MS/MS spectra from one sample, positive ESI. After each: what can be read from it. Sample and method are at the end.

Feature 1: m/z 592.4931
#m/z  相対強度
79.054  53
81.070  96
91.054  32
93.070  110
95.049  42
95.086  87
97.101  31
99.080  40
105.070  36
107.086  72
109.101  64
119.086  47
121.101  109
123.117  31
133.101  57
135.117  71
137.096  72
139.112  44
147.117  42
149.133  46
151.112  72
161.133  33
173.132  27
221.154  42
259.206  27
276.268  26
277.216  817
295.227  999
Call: Likely formula C36H62O5 ([M+NH4]+, ion C36H66NO5+). Elutes at 1249 s.
Peak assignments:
- 79.054 C6H7+
- 81.070 C6H9+
- 93.070 C7H9+
- 95.049 C6H7O+
- 95.086 C7H11+
- 107.086 C8H11+
- 109.101 C8H13+
- 119.086 C9H11+
- 121.101 C9H13+
- 133.101 C10H13+
- 135.117 C10H15+
- 137.096 C9H13O+
- 139.112 C9H15O+
- 147.117 C11H15+
- 149.133 C11H17+
- 151.112 C10H15O+
- 221.154 C14H21O2+
- 277.216 C18H29O2+
- 295.227 C18H31O3+

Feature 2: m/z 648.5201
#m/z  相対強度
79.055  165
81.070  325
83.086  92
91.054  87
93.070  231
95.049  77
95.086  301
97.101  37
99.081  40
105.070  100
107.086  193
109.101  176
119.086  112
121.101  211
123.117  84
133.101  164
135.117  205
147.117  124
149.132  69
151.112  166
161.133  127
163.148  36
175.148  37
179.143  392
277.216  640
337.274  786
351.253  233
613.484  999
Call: Best ion formula, uncertain: C39H70NO6+. Elutes at 1249 s.
Peak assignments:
- 79.055 C6H7+
- 81.070 C6H9+
- 83.086 C6H11+
- 91.054 C7H7+
- 93.070 C7H9+
- 95.049 C6H7O+
- 95.086 C7H11+
- 105.070 C8H9+
- 107.086 C8H11+
- 109.101 C8H13+
- 119.086 C9H11+
- 121.101 C9H13+
- 123.117 C9H15+
- 133.101 C10H13+
- 135.117 C10H15+
- 147.117 C11H15+
- 149.132 C11H17+
- 151.112 C10H15O+
- 161.133 C12H17+
- 179.143 C12H19O+
- 277.216 C18H29O2+
- 337.274 C21H37O3+
- 351.253 C21H35O4+
- 613.484 C39H65O5+ (H2O + NH3 lost)

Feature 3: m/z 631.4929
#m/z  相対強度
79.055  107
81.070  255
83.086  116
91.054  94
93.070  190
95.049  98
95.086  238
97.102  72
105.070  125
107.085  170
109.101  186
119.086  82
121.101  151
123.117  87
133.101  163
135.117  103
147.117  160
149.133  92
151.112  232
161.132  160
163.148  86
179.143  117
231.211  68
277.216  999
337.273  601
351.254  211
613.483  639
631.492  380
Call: Likely formula C39H66O6 ([M+H]+, ion C39H67O6+). Likely class: Glycerolipids. Elutes at 1252 s.
Peak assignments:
- 79.055 C6H7+
- 81.070 C6H9+
- 83.086 C6H11+
- 91.054 C7H7+
- 93.070 C7H9+
- 95.049 C6H7O+
- 95.086 C7H11+
- 97.102 C7H13+
- 105.070 C8H9+
- 107.085 C8H11+
- 109.101 C8H13+
- 119.086 C9H11+
- 121.101 C9H13+
- 123.117 C9H15+
- 133.101 C10H13+
- 135.117 C10H15+
- 147.117 C11H15+
- 149.133 C11H17+
- 151.112 C10H15O+
- 161.132 C12H17+
- 163.148 C12H19+
- 179.143 C12H19O+
- 231.211 C17H27+
- 277.216 C18H29O2+
- 337.273 C21H37O3+
- 351.254 C21H35O4+
- 613.483 C39H65O5+ (H2O lost)
- 631.492 C39H67O6+ precursor

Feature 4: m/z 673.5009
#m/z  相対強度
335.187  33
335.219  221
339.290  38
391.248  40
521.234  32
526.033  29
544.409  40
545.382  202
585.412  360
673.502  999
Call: Best ion formula, uncertain: C39H70NaO7+. Elutes at 1255 s.
Peak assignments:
- 335.187 C19H27O5+
- 335.219 C18H32NaO4+
- 339.290 C21H39O3+
- 544.409 C32H57NaO5+•
- 545.382 C31H54NaO6+
- 585.412 C34H58NaO6+ (C5H12O lost)
- 673.502 C39H70NaO7+ precursor

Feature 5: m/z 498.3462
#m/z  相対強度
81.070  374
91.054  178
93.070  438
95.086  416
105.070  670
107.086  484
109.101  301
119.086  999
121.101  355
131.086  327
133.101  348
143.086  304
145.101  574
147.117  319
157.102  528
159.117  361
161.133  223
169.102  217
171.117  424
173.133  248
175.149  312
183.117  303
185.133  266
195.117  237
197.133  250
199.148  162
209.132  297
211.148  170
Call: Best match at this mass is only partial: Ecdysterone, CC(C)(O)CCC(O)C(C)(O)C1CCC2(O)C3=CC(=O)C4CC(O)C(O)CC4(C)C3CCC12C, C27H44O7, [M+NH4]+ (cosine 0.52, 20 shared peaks). Fragments with one fitting formula: 173.133 C13H17+, 171.117 C13H15+, 169.102 C13H13+, 161.133 C12H17+, 159.117 C12H15+, 157.102 C12H13+, 147.117 C11H15+, 145.101 C11H13+, 143.086 C11H11+, 133.101 C10H13+, 131.086 C10H11+, 121.101 C9H13+, 119.086 C9H11+, 109.101 C8H13+, 107.086 C8H11+, 105.070 C8H9+, 95.086 C7H11+, 93.070 C7H9+, 91.054 C7H7+, 81.070 C6H9+. Elutes at 1256 s.

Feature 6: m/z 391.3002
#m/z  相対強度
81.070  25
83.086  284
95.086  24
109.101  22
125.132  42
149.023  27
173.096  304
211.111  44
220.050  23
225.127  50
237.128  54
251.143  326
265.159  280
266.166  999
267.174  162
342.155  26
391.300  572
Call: Best ion formula, uncertain: C28H39O+. The call may need more than this one scan. Elutes at 1256 s.
Peak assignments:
- 83.086 C6H11+
- 125.132 C9H17+
- 173.096 C12H13O+
- 225.127 C16H17O+
- 237.128 C17H17O+
- 251.143 C18H19O+
- 265.159 C19H21O+
- 266.166 C19H22O+•
- 267.174 C19H23O+
- 391.300 C28H39O+ precursor

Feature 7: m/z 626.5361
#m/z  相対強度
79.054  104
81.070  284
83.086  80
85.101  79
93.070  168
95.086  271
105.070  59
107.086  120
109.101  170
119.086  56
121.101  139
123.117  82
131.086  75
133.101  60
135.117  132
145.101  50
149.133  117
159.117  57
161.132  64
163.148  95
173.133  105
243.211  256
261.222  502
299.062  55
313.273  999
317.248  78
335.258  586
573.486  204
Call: Best ion formula, uncertain: C37H72NO6+. Elutes at 1260 s.
Peak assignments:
- 79.054 C6H7+
- 81.070 C6H9+
- 83.086 C6H11+
- 85.101 C6H13+
- 93.070 C7H9+
- 95.086 C7H11+
- 105.070 C8H9+
- 107.086 C8H11+
- 109.101 C8H13+
- 119.086 C9H11+
- 121.101 C9H13+
- 123.117 C9H15+
- 131.086 C10H11+
- 133.101 C10H13+
- 135.117 C10H15+
- 145.101 C11H13+
- 149.133 C11H17+
- 159.117 C12H15+
- 161.132 C12H17+
- 163.148 C12H19+
- 173.133 C13H17+
- 243.211 C18H27+
- 261.222 C18H29O+
- 313.273 C19H37O3+
- 317.248 C21H33O2+
- 335.258 C21H35O3+
- 573.486 C37H65O4+ (2 H2O + NH3 lost)

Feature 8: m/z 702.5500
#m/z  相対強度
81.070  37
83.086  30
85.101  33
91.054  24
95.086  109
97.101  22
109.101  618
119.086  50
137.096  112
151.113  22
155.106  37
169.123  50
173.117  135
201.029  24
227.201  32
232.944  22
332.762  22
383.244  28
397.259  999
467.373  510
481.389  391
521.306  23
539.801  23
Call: Likely formula C39H72O9 ([M+NH4]+, ion C39H76NO9+). Elutes at 1263 s.
Peak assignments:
- 95.086 C7H11+
- 109.101 C8H13+
- 119.086 C9H11+
- 137.096 C9H13O+
- 169.123 C10H17O2+
- 173.117 C9H17O3+
- 467.373 C28H51O5+
- 481.389 C29H53O5+

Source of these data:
Organism: Fusarium culmorum
MS platform: Q-Exactive
Preparation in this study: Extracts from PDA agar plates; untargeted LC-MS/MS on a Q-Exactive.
This injection: treatment: monoculture; medium: PDA agar
Title: Fusarium - Serratia Interaction
